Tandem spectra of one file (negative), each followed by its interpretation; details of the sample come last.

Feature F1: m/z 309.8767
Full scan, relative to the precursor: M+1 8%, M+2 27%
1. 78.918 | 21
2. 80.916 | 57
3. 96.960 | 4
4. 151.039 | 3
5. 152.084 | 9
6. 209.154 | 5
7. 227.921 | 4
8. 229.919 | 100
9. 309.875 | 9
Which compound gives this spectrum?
Reads as inorganic or metal-containing ion. Elutes at 0.7 min. CE 35.

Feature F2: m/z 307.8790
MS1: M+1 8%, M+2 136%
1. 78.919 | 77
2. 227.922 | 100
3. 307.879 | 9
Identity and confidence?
Ion C8H4BrClNO3S-, likely [M-H]- of C8H5BrClNO3S; structure open. Elutes at 0.7 min. CE 35.
Assigned peaks: 307.879: C8H4BrClNO3S- precursor; 227.922: C8H4BrClN- (SO3 lost); 78.919: Br-
Ranked candidates for C8H5BrClNO3S [M-H]-: 7-bromo-6-chloro-1H-indole-3-sulfonic acid, O=S(=O)(O)c1c[nH]c2c(Br)c(Cl)ccc12 (10%); 5-bromo-6-chloro-1H-indole-3-sulfonic acid, O=S(=O)(O)c1c[nH]c2cc(Cl)c(Br)cc12 (4%); not listed (86%)

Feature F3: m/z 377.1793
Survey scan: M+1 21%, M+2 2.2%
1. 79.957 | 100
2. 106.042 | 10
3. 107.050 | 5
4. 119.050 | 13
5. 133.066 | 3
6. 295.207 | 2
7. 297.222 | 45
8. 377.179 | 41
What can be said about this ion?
Best ion formula, uncertain: C21H29O4S-. Elutes at 0.8 min. CE 35.
Assigned peaks: 377.179: C21H29O4S- precursor; 119.050: C8H7O-; 107.050: C7H7O-; 106.042: C7H6O-•

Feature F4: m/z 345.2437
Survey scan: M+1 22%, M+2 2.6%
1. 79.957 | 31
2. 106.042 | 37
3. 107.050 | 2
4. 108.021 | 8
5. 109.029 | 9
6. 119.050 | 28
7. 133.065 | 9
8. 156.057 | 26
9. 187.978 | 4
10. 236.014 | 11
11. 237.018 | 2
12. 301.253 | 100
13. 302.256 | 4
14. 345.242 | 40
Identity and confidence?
[M-H]- of C22H34O3; a weak lead is Ginkgolic acid, CCCCCCC=CCCCCCCCc1cccc(O)c1C(=O)O or something close to it. Class: Benzene and substituted derivatives. Elutes at 0.8 min. CE 35.
Assigned peaks: 345.242: C22H33O3- precursor; 301.253: C21H33O- (CO2 lost); 156.057: C11H8O-•; 133.065: C9H9O-; 119.050: C8H7O-; 109.029: C6H5O2-; 106.042: C7H6O-•
Ranked candidates for C22H34O3 [M-H]-: Ginkgolic acid, CCCCCCC=CCCCCCCCc1cccc(O)c1C(=O)O (51%); not listed (49%)

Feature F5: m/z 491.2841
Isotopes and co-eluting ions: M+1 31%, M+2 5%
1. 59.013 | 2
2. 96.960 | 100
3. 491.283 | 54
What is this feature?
Best ion formula, uncertain: C28H43O5S-. Class: Steroids and steroid derivatives. Elutes at 0.9 min. CE 35.
Assigned peaks: 491.283: C28H43O5S- precursor; 96.960: HO4S-

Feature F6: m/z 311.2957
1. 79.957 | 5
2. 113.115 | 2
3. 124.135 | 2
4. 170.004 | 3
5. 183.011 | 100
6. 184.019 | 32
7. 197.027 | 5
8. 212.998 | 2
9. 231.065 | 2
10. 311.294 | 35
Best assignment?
Best ion formula, uncertain: C20H39O2-. Some main peaks are unassigned, so the spectrum may be mixed. The spectrum may be mixed. Elutes at 1.0 min. CE 35.

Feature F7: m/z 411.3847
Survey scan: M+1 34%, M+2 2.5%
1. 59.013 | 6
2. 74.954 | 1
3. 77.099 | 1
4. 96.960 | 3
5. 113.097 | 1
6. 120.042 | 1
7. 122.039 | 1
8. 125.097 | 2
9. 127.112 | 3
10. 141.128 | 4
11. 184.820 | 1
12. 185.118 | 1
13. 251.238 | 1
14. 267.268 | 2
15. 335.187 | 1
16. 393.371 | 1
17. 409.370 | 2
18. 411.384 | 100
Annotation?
[M-H]- of C26H52O3; a weak lead is 10-hydroxyhexacosanoic acid, CCCCCCCCCCCCCCCCC(O)CCCCCCCCC(=O)O or something close to it. Class: Fatty Acyls. Elutes at 1.0 min. CE 35.
Assigned peaks: 411.384: C26H51O3- precursor; 393.371: C26H49O2- (H2O lost); 267.268: C18H35O-; 185.118: C10H17O3-; 141.128: C9H17O-; 127.112: C8H15O-; 125.097: C8H13O-; 113.097: C7H13O-; 59.013: C2H3O2-
Ranked candidates for C26H52O3 [M-H]-: 9-hydroxyhexacosanoic acid, CCCCCCCCCCCCCCCCCC(O)CCCCCCCC(=O)O (18%); 18-hydroxyhexacosanoic acid, CCCCCCCCC(O)CCCCCCCCCCCCCCCCC(=O)O (4%); 10-hydroxyhexacosanoic acid, CCCCCCCCCCCCCCCCC(O)CCCCCCCCC(=O)O (4%); not listed (74%)

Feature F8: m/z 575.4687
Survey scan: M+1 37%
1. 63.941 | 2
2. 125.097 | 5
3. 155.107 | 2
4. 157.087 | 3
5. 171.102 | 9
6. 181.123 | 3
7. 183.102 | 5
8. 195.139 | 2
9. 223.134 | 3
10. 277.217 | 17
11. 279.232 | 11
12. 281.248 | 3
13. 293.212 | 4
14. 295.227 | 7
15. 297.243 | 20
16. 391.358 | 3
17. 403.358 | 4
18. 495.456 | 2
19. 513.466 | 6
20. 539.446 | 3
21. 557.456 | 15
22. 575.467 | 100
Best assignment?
Ion C36H63O5-, likely [M-H]- of C36H64O5; structure open. Elutes at 1.0 min. CE 35.
Assigned peaks: 575.467: C36H63O5- precursor; 557.456: C36H61O4- (H2O lost); 539.446: C36H59O3- (2 H2O lost); 513.466: C35H61O2- (CH2O3 lost); 495.456: C35H59O- (CH4O4 lost); 295.227: C18H31O3-; 281.248: C18H33O2-; 279.232: C18H31O2-; 277.217: C18H29O2-; 223.134: C13H19O3-; 195.139: C12H19O2-; 183.102: C10H15O3-; 181.123: C11H17O2-; 171.102: C9H15O3-; 157.087: C8H13O3-; 155.107: C9H15O2-; 125.097: C8H13O-

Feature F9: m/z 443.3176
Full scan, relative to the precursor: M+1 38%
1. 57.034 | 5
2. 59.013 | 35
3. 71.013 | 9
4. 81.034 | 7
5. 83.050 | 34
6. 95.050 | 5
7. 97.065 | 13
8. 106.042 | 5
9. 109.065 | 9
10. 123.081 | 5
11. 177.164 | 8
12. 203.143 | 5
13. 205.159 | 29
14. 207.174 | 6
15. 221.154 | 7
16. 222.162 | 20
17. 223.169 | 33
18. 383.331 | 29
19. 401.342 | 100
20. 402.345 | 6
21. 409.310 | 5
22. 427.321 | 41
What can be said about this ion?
Small ions: 123.081 C8H11O-, 109.065 C7H9O-, 97.065 C6H9O-, 95.050 C6H7O-, 83.050 C5H7O-, 81.034 C5H5O-, 71.013 C3H3O2-, 59.013 C2H3O2-, 57.034 C3H5O-. Elutes at 1.0 min. CE 35.

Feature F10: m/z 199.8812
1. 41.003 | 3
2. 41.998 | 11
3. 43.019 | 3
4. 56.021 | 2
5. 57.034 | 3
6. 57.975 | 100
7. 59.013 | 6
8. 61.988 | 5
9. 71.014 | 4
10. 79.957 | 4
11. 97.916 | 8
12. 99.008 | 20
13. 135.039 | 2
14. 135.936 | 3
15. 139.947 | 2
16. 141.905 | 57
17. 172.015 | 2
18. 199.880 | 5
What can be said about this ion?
No annotation. Elutes at 1.1 min. CE 35.

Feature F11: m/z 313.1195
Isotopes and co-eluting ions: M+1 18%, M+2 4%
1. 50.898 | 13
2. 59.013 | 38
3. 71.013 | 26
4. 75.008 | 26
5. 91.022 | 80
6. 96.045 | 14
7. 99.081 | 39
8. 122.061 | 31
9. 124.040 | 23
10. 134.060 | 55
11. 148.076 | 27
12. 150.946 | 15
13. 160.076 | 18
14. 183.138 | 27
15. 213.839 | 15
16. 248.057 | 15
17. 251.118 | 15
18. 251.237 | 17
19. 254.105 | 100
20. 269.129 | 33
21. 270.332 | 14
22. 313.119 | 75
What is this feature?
Best ion formula, uncertain: C17H17N2O4-. The call may need more than this one scan. Elutes at 1.1 min. CE 35.
Assigned peaks: 313.119: C17H17N2O4- precursor; 269.129: C16H17N2O2- (CO2 lost); 254.105: C15H14N2O2-•; 251.118: C16H15N2O- (CH2O3 lost); 160.076: C10H10NO-; 148.076: C9H10NO-; 134.060: C8H8NO-; 124.040: C6H6NO2-; 122.061: C7H8NO-; 99.081: C6H11O-; 96.045: C5H6NO-; 75.008: C2H3O3-; 71.013: C3H3O2-; 59.013: C2H3O2-

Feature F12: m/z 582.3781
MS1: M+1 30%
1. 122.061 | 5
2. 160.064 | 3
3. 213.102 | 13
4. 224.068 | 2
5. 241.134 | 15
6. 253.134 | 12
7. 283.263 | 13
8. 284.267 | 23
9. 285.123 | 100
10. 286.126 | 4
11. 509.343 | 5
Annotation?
The ion is C28H57NO9P-. This scan alone may not settle the call. Elutes at 1.2 min. CE 35.

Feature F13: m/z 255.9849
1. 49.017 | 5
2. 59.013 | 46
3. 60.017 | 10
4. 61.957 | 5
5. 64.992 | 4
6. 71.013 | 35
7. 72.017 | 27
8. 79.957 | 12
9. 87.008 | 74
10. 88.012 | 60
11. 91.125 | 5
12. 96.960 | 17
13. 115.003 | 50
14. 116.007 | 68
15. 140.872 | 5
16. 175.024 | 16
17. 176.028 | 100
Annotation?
The ion is C6H7O9S-. The selected precursor is its M+1 isotope peak. The spectrum may be mixed. Elutes at 1.2 min. CE 35.

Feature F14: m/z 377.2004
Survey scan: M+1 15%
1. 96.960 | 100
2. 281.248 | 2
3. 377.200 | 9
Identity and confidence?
Ion C18H33O6S-, likely [M-H]- of C18H34O6S; structure open. Elutes at 1.3 min. CE 35.
Assigned peaks: 377.200: C18H33O6S- precursor; 96.960: HO4S-
Ranked candidates for C18H34O6S [M-H]-: 12-sulfooxyoctadec-9-enoic acid, CCCCCCC(CC=CCCCCCCCC(=O)O)OS(=O)(=O)O (41%); sulfo (Z,12R)-12-hydroxyoctadec-9-enoate, CCCCCCC(O)CC=CCCCCCCCC(=O)OS(=O)(=O)O (6%); 7-sulfooxyoctadec-9-enoic acid, CCCCCCCCC=CCC(CCCCCC(=O)O)OS(=O)(=O)O (4%); 18-sulfooxyoctadec-9-enoic acid, O=C(O)CCCCCCCC=CCCCCCCCCOS(=O)(=O)O (3%); not listed (46%)

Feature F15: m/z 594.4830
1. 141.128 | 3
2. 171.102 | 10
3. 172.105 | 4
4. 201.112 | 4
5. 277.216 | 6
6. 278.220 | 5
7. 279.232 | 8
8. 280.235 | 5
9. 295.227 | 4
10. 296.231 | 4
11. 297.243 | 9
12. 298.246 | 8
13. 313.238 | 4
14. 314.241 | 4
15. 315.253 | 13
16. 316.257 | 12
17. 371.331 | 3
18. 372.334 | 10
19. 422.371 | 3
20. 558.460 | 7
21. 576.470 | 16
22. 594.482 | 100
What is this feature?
Best ion formula, uncertain: C36H65O6-. The selected precursor is its M+1 isotope peak. Elutes at 1.3 min. CE 35.

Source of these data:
Sample origin: Homo sapiens
Instrument: Thermo Orbitrap Fusion Lumos Tribrid
Preparation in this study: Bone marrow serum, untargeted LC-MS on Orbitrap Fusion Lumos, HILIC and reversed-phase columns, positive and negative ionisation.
Treatment: CD19 CAR T cell therapy
Clinical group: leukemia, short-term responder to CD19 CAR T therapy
Method: HILIC negative
Time: day 28 after CAR T infusion
Material: bone marrow serum
Dataset: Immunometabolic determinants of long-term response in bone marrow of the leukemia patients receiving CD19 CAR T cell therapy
